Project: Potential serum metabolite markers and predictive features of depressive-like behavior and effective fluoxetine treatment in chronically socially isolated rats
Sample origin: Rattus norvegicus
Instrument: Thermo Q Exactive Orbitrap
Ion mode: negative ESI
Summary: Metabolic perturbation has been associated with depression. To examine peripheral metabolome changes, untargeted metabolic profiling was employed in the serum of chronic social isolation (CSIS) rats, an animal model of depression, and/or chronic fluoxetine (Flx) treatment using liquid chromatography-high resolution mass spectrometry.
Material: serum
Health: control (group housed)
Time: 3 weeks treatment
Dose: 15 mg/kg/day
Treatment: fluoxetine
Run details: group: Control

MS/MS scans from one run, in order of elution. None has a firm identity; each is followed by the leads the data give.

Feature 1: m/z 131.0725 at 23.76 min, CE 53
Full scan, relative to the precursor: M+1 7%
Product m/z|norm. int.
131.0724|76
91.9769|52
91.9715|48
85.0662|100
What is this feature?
Ion formula probably C6H11O3-.

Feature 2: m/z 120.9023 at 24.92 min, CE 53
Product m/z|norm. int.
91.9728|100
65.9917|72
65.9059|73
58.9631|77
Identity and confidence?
Reads as inorganic or metal-containing ion. Estimated probability 0.65. The spectrum may be mixed.

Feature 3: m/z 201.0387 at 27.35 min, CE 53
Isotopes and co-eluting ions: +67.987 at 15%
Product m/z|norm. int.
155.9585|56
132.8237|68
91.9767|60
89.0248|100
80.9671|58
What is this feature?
Reads as inorganic or metal-containing ion. Estimated probability 0.65.

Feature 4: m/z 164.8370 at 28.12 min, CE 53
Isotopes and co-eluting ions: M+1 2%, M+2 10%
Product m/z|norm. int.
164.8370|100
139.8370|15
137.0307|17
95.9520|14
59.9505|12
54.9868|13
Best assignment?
Reads as inorganic or metal-containing ion. Estimated probability 0.65.

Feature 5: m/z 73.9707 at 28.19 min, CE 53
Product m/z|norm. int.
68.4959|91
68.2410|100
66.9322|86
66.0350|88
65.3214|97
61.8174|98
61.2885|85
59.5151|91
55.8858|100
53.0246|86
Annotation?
Reads as inorganic or metal-containing ion. Estimated probability 0.65.

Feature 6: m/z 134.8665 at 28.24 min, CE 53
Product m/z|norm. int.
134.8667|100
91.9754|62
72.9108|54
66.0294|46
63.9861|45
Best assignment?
Reads as inorganic or metal-containing ion. Estimated probability 0.65.

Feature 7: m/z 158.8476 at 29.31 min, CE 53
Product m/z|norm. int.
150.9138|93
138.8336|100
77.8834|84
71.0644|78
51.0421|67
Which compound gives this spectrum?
Reads as inorganic or metal-containing ion. Estimated probability 0.65.

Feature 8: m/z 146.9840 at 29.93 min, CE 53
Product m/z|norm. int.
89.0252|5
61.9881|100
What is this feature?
Reads as inorganic or metal-containing ion. Estimated probability 0.65. The spectrum may be mixed.

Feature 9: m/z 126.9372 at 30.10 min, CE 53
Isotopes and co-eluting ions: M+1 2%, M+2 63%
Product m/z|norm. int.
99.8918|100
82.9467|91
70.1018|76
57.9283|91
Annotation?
Reads as inorganic or metal-containing ion. Estimated probability 0.65.

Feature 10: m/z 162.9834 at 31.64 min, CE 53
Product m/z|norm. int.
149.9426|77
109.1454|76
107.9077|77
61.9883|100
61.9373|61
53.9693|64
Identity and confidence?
Reads as inorganic or metal-containing ion. Estimated probability 0.65. The spectrum may be mixed.
